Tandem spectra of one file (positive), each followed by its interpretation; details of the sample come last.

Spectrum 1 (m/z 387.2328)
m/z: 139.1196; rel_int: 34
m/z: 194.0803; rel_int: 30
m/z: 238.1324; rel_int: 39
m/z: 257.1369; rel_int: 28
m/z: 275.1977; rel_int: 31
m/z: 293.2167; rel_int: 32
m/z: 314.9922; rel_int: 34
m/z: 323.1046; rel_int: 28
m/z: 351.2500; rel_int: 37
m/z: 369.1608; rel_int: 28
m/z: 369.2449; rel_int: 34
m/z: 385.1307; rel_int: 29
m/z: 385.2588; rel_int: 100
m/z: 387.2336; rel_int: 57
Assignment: Ion formula probably C21H33F2O4+. This ion alone may not settle the call. Some main peaks are unassigned, so the spectrum may be mixed. Retention 260 s.

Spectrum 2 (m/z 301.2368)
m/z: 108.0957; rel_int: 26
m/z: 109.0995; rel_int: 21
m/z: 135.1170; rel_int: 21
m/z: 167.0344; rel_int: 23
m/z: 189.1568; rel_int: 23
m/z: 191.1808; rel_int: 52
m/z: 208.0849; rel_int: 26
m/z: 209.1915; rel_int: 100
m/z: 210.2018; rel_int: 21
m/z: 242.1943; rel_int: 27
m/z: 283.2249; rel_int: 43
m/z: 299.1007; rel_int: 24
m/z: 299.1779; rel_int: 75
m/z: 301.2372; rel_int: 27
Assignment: Ion formula probably C17H33O4+. A better scan would help confirm this. Some main peaks are unassigned, so the spectrum may be mixed. Retention 371 s.

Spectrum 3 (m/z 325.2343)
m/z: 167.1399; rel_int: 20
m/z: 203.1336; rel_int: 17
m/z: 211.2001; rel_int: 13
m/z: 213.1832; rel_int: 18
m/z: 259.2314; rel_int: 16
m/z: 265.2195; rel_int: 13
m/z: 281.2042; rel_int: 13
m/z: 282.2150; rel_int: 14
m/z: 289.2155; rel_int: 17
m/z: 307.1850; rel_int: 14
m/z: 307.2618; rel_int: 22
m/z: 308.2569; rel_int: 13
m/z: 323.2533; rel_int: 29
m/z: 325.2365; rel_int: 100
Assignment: The ion is C17H34NaO4+. This ion alone may not settle the call. Some main peaks are unassigned, so the spectrum may be mixed. Retention 398 s.

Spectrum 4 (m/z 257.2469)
m/z: 103.0717; rel_int: 8
m/z: 106.8784; rel_int: 7
m/z: 117.0941; rel_int: 8
m/z: 137.1315; rel_int: 7; ann: C10H17+
m/z: 149.1321; rel_int: 7
m/z: 192.1333; rel_int: 10
m/z: 208.0939; rel_int: 7
m/z: 212.9685; rel_int: 7
m/z: 229.2174; rel_int: 100; ann: C14H29O2+ loss of C2H4
m/z: 230.2218; rel_int: 47
m/z: 233.0676; rel_int: 11
m/z: 247.2273; rel_int: 18
m/z: 255.1431; rel_int: 8
m/z: 257.2491; rel_int: 40; ann: precursor
Assignment: [M+H]+ of C16H32O2; a weak lead is Ethyl myristate, CCCCCCCCCCCCCC(=O)OCC or something close to it. Retention 509 s.
Ranked candidates for C16H32O2 [M+H]+: 0.26 Ethyl myristate, CCCCCCCCCCCCCC(=O)OCC; 0.06 Methyl pentadecanoate, CCCCCCCCCCCCCCC(=O)OC; 0.68 other

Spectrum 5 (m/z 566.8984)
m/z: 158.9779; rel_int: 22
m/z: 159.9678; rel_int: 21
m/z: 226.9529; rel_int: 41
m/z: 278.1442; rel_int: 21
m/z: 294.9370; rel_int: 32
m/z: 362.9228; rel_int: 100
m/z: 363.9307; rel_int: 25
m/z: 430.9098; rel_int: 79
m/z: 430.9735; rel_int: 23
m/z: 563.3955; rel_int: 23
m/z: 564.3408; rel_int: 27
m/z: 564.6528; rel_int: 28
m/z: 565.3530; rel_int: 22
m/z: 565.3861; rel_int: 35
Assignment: Likely inorganic or metal-containing ion. Retention 584 s.

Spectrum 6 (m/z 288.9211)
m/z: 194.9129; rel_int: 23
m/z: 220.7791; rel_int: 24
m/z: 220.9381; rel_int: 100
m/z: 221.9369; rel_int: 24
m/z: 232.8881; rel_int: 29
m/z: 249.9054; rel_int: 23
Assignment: Likely inorganic or metal-containing ion. Retention 598 s.

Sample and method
Species: Homo sapiens
MS platform: maXis
Study design: Skin swab samples were collected from 17 facial spots of one volunteer every day for 10 days to map the skin surface chemistry over time. Beauty products used by the subject were also analysed to relate skin molecules to product exposure.
Preparation in this study: Skin swabs extracted in 50% ethanol, analysed by LC-MS/MS on a Bruker maXis qTOF.
Run details: time: day 5; material: facial skin swab
Study: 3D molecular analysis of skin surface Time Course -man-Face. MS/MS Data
